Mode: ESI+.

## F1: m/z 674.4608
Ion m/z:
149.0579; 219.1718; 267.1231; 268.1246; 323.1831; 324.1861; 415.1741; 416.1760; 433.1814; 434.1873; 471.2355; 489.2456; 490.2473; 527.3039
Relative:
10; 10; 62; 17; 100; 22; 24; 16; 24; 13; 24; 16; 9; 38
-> Tentative composition C39H64NO8+. A better scan would help confirm this. Retention 510 s.

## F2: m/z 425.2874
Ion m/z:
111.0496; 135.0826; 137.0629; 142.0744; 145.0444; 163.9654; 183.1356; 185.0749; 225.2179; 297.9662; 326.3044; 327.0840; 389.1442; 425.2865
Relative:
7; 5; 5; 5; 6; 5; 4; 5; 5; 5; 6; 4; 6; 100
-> Tentative composition C22H42NaO6+. A better scan would help confirm this. Retention 513 s.

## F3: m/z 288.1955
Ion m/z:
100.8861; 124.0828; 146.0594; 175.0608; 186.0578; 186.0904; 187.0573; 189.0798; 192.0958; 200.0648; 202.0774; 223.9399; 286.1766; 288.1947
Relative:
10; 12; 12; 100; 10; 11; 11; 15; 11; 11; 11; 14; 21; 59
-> Main product ions: 186.0904 C12H12NO+, 146.0594 C9H8NO+. Tentative composition C18H26NO2+. Some main peaks are unassigned, so the spectrum may be mixed. Retention 521 s.

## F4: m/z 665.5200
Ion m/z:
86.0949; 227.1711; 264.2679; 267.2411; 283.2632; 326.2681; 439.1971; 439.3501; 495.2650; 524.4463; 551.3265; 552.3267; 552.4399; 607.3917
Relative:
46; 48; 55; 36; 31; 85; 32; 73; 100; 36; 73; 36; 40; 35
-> Unknown. Retention 525 s.

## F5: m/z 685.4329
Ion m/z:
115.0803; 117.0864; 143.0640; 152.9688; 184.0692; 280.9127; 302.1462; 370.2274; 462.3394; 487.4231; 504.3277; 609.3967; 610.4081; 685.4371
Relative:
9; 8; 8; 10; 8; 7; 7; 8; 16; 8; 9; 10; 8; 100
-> Tentative composition C42H63NaO4P+. Another ion of the same compound would help confirm this. Retention 529 s.

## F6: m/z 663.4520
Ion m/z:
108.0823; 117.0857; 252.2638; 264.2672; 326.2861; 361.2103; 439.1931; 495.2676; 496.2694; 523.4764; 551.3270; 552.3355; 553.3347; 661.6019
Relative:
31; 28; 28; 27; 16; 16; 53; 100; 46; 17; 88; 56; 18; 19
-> Composition C42H64O4P+; not identified further. A better scan would help confirm this. Retention 535 s.

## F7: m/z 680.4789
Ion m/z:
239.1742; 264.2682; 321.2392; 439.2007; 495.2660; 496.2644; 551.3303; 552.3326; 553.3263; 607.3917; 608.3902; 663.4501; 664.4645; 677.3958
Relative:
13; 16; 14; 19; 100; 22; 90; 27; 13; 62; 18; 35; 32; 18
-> Precursor loses NH3 to 663.4501. Fragments: 551.3303 C34H48O4P+, 495.2660 C30H40O4P+. Tentative composition C42H67NO4P+. Likely class: Organic phosphoric acids and derivatives. Retention 544 s.

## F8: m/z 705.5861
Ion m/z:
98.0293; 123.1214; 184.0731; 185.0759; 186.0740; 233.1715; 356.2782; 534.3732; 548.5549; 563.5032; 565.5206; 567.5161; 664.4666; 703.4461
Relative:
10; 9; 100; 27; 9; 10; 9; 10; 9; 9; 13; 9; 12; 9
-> C39H82N2O6P+; most likely C39H81N2O6P as [M+H]+. No structure assigned. A better scan would help confirm this. Retention 557 s.

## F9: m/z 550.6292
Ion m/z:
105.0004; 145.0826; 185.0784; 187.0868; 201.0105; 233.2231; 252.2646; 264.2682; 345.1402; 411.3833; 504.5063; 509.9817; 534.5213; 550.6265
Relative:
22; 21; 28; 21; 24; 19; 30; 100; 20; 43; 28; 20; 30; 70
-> Tentative composition C38H80N+. Some main peaks are unassigned, so the spectrum may be mixed. Retention 559 s.

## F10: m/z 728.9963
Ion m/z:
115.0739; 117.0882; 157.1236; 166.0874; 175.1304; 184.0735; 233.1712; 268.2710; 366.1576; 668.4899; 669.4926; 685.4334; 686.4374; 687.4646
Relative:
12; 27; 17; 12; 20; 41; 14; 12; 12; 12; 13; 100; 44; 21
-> Fragments with one fitting formula: 157.1236 C9H17O2+. Retention 560 s.

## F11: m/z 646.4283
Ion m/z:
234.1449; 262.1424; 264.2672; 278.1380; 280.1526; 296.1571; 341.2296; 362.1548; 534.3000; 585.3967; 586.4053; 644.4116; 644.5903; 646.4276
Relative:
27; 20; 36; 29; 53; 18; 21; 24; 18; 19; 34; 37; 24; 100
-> Precursor loses C2H4O2 to 586.4053. Retention 577 s.

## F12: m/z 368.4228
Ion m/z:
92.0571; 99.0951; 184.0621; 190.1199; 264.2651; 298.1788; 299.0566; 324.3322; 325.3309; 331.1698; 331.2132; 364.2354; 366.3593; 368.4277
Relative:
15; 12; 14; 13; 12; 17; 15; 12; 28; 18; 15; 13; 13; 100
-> Tentative composition C25H54N+. A better scan would help confirm this. Some main peaks are unassigned, so the spectrum may be mixed. Retention 583 s.

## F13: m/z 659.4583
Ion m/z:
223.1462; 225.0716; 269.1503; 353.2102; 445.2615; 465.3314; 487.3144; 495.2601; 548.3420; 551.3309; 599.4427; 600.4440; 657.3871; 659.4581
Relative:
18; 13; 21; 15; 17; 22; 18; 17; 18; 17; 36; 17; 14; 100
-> Unknown. Retention 584 s.

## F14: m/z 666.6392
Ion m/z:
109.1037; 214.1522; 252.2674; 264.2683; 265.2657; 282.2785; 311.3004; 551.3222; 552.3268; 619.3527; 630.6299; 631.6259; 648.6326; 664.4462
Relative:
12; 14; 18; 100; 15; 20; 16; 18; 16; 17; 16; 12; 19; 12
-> Peaks explained: 648.6326 C42H82NO3+, 282.2785 C18H36NO+, 264.2683 C18H34N+, 252.2674 C17H34N+. Likely the lipid Cer 42:1;O3 (C42H83NO4, [M+H]+). Retention 590 s.

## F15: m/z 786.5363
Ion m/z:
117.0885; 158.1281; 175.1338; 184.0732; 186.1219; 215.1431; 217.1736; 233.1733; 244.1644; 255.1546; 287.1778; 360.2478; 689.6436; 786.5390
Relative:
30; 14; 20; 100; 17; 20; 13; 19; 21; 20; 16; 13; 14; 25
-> Fragments with one fitting formula: 158.1281 C7H16N3O+. Retention 591 s.

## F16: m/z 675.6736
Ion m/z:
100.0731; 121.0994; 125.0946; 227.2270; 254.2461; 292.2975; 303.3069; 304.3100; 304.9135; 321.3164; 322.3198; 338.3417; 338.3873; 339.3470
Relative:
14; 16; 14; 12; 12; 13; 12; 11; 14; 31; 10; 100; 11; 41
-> Composition C44H87N2O2+; not identified further. A better scan would help confirm this. Retention 595 s.

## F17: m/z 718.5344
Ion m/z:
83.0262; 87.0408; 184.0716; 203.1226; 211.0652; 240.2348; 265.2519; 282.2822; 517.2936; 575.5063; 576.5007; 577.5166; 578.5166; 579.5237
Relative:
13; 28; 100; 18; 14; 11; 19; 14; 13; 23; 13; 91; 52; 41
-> Precursor loses C2H8NO4P to 577.5166. Peaks explained: 578.5166 C36H68NO4+, 577.5166 C37H69O4+, 576.5007 C36H66NO4+, 575.5063 C37H67O4+, 265.2519 C18H33O+. Tentative composition C39H77NO8P+. Likely class: Glycerophospholipids. Retention 601 s.

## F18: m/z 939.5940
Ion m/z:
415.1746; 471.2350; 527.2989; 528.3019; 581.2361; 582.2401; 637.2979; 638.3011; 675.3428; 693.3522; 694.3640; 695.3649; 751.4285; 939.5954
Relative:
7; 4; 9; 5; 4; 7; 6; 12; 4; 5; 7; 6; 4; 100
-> Tentatively CC(C)(C)c1cc(CCC(=O)OCC(CO)(COC(=O)CCc2cc(C(C)(C)C)c(O)c(C(C)(C)C)c2)COC(=O)CCc2cc(C(C)(C)C)c(O)c(C(C)(C)C)c2)cc(C(C)(C)C)c1O (C56H84O10, [M+Na]+). Another ion of the same compound would help confirm this. Retention 604 s.

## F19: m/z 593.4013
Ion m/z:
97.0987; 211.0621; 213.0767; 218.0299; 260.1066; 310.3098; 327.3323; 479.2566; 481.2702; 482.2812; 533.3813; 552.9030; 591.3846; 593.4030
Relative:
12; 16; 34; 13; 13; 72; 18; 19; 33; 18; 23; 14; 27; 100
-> Precursor loses C2H4O2 to 533.3813. Composition C32H58NaO8+; not identified further. A better scan would help confirm this. Retention 607 s.

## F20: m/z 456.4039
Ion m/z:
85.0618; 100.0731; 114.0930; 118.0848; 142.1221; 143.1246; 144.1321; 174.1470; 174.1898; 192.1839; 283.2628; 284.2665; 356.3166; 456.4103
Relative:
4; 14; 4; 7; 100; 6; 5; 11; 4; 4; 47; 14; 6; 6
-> Composition C27H54NO4+; not identified further. A better scan would help confirm this. Retention 613 s.

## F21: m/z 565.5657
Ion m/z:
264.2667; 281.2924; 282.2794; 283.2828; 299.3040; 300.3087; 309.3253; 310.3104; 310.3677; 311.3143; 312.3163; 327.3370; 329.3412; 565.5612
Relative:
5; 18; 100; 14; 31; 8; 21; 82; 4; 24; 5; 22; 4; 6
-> Likely N-[2-(hexadecanoylamino)ethyl]octadecanamide, CCCCCCCCCCCCCCCCCC(=O)NCCNC(=O)CCCCCCCCCCCCCCC or a close isomer (C36H72N2O2, [M+H]+). Retention 617 s.
Candidates for C36H72N2O2 [M+H]+, with the chance of each: N-[2-(hexadecanoylamino)ethyl]octadecanamide, CCCCCCCCCCCCCCCCCC(=O)NCCNC(=O)CCCCCCCCCCCCCCC (72%) | none of these (28%)

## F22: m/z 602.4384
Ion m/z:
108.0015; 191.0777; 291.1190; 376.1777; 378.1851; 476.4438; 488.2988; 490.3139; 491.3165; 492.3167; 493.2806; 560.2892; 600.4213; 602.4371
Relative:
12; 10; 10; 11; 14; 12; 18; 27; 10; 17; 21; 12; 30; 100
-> Tentative composition C34H61NNaO6+. A better scan would help confirm this. Retention 617 s.

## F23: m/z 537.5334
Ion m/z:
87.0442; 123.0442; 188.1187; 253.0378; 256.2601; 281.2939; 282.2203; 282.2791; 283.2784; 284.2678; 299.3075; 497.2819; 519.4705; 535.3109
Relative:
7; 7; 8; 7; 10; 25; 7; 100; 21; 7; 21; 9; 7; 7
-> Tentative composition C34H69N2O2+. A better scan would help confirm this. Retention 619 s.
Candidates for C34H68N2O2 [M+H]+, with the chance of each: N-[2-(hexadecanoylamino)ethyl]hexadecanamide, CCCCCCCCCCCCCCCC(=O)NCCNC(=O)CCCCCCCCCCCCCCC (21%) | 2-hexyl-N-[2-(2-hexyldecanoylamino)ethyl]decanamide, CCCCCCCCC(CCCCCC)C(=O)NCCNC(=O)C(CCCCCC)CCCCCCCC (3%) | none of these (76%)

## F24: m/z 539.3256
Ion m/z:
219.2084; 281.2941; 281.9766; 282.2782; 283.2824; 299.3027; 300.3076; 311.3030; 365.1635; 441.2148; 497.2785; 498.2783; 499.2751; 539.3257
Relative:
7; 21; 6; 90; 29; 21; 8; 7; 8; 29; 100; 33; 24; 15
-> Precursor loses C3H6 to 497.2785. Tentative composition C31H49NaO4P+. Another ion of the same compound would help confirm this. Some main peaks are unassigned, so the spectrum may be mixed. Retention 621 s.

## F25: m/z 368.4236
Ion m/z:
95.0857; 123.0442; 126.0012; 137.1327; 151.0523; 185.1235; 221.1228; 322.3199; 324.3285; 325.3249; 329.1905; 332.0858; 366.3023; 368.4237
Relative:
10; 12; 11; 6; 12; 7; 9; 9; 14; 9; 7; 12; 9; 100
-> Tentative composition C25H54N+. A better scan would help confirm this. Retention 623 s.

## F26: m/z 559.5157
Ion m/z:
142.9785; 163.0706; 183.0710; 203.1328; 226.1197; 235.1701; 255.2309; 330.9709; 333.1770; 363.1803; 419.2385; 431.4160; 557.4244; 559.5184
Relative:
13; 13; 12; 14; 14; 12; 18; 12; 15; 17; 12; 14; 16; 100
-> Composition C34H68N2NaO2+; not identified further. Another ion of the same compound would help confirm this. Retention 626 s.

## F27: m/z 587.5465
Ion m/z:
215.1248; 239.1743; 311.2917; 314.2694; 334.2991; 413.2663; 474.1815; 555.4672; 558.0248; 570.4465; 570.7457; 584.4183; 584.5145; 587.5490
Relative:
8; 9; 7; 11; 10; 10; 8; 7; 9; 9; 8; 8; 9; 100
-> Tentative composition C36H72N2NaO2+. Another ion of the same compound would help confirm this. Retention 631 s.

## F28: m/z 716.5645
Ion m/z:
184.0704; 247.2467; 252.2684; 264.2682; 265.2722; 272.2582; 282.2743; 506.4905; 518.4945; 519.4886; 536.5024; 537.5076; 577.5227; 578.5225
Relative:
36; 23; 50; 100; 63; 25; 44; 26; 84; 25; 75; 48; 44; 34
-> Precursor loses C6H12O6 to 536.5024. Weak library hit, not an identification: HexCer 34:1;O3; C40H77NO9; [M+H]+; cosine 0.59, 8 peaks. Retention 637 s.

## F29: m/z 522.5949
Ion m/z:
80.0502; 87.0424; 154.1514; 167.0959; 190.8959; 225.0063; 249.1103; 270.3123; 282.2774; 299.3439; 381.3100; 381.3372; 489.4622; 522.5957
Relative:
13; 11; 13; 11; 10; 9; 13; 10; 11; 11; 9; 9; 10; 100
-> Tentative composition C36H76N+. A better scan would help confirm this. Retention 644 s.

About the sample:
Species named by the depositors: Homo sapiens
Instrument: maXis
Preparation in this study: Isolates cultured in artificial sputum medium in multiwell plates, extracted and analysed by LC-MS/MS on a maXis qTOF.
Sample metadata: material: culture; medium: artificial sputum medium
Study: CF Strains ASM Media
